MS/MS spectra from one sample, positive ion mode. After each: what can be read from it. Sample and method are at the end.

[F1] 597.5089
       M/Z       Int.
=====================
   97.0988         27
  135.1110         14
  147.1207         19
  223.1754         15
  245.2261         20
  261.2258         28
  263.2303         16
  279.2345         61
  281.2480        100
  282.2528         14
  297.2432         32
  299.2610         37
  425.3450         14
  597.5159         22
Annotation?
Tentative composition C36H69O6+. Retention time: 648 s.

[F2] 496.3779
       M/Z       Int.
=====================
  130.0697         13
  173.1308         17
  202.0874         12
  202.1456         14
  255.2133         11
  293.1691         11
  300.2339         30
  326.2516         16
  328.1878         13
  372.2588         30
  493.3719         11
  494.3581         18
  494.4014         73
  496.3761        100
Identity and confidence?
Tentative composition C32H50NO3+. This scan alone may not settle the call. Retention time: 665 s.

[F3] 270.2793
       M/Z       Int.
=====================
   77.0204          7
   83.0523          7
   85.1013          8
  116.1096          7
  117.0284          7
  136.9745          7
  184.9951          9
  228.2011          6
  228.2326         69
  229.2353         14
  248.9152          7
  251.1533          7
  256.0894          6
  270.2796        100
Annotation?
Ion C17H36NO+, likely [M+H]+ of C17H35NO; structure open. Retention time: 584 s.
Ranked candidates for C17H35NO [M+H]+: N-propyltetradecanamide, CCCCCCCCCCCCCC(=O)NCCC 17%; N-(propan-2-yl)tetradecanamide, CCCCCCCCCCCCCC(=O)NC(C)C 4%; not listed 79%
Peak assignments: 85.1013 C6H13+; 228.2326 C14H30NO+; 270.2796 C17H36NO+ precursor

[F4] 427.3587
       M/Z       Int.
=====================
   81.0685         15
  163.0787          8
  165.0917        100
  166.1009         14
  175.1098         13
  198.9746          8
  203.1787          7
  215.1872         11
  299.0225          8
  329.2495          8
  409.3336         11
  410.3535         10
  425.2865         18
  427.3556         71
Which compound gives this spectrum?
Tentative composition C29H47O2+. Retention time: 669 s.
Ranked candidates for C29H46O2 [M+H]+: CC(C)=CCCC(C)=CCCC(C)CCCC1(C)CCc2c(C)c(O)c(C)c(C)c2O1 18%; CC(C)=CCCC(C)=CCCC(C)=CCCC(C)CCc1c(C)c(O)c(C)c(C)c1O 5%; not listed 77%
Peak assignments: 165.0917 C10H13O2+; 203.1787 C15H23+; 329.2495 C22H33O2+; 427.3556 C29H47O2+ precursor

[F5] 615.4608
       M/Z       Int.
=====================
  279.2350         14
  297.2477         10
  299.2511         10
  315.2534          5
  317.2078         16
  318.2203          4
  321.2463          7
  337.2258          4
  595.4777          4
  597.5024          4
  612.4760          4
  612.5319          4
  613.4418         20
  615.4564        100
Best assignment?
Tentative composition C36H64NaO6+. Retention time: 626 s.

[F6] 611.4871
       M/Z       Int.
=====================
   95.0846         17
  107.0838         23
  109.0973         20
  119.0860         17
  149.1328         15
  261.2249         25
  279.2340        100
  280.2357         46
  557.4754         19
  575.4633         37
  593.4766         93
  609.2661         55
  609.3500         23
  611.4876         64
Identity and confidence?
Tentative composition C36H67O7+. This scan alone may not settle the call. Retention time: 601 s.

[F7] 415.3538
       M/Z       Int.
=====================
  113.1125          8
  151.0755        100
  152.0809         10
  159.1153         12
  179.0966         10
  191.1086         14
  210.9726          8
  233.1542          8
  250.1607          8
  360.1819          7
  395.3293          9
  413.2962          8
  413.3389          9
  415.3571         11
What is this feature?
Ranked ion formulas (unconfirmed): C23H47N2O4+, score 0.11. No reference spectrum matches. Retention time: 643 s.

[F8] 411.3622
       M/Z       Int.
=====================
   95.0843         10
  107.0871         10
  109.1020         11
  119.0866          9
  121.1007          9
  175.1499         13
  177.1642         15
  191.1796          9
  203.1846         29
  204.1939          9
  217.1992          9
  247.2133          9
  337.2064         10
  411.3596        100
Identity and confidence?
By mass alone: 121.1007 C9H13+, 119.0866 C9H11+, 109.1020 C8H13+. No confident formula. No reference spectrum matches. Retention time: 584 s.

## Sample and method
Organism: Mus musculus
MS platform: maXis
This injection: antibiotics: none; strain: C57Bl/6; treatment: normal chow diet; time: 6 months; genotype: Cd8a knockout; extract: ethanol-water (9:1); health: NASH, CD8KO; method: reverse phase C18, ESI positive, maXis Impact HD; material: feces
Project: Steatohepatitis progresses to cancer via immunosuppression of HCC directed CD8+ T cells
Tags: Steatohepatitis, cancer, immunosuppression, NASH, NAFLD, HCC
